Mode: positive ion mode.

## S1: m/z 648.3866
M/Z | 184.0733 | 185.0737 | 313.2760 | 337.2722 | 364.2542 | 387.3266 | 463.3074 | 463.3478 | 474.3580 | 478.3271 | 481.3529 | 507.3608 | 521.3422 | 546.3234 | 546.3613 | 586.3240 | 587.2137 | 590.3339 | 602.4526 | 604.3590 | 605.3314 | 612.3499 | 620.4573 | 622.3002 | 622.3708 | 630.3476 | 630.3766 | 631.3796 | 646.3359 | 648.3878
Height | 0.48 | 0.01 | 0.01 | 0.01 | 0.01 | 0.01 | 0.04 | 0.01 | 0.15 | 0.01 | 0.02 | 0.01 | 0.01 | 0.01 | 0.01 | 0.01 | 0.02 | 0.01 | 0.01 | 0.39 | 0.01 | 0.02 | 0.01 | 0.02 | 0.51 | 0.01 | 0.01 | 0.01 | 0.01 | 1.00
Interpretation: Candidate ion formulas, none certain: C32H59NO10P+ (79% of fragment height). Top candidate: [M+H]+ of C32H58NO10P. Assuming C32H59NO10P+: fragments: 622.3708 C30H57NO10P+, 604.3590 C30H55NO9P+, 481.3529 C28H49O6+, 474.3580 C29H48NO4+, 463.3074 C27H43O6+. Observed at 85 s.

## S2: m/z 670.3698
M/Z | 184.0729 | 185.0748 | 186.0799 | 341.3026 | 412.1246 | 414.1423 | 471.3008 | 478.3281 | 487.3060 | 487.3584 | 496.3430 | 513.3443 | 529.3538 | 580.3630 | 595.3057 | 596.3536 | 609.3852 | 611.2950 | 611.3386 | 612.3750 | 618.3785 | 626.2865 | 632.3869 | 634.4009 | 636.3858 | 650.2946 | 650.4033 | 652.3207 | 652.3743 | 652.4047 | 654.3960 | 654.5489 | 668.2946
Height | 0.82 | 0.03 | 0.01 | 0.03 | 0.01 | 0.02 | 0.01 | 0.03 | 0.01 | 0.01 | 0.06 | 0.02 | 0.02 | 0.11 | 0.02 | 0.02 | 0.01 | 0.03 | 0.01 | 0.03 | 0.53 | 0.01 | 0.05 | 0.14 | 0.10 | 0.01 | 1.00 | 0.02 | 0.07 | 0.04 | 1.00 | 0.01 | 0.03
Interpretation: Tentative composition C34H57NO10P+. Observed at 88 s.

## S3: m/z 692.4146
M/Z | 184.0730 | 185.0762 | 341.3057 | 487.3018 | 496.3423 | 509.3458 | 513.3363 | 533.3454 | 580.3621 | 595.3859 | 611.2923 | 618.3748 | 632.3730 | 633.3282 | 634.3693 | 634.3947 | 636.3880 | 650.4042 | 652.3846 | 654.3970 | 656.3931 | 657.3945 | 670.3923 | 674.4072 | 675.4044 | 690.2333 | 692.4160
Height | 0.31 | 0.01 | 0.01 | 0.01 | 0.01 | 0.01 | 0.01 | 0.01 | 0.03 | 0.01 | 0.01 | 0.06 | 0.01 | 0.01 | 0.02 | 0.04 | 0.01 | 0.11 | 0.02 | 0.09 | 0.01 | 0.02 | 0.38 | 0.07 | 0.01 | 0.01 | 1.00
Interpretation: Losses from the precursor: H2O to 674.4072, C2H2O to 650.4042. Observed at 88 s.

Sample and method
Organism or sample type: Rattus norvegicus
Preparation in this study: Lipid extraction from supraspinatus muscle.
Setting: left shoulder
Material: supraspinatus muscle
Time: 0 days after surgery
Health: rotator cuff tear
Project: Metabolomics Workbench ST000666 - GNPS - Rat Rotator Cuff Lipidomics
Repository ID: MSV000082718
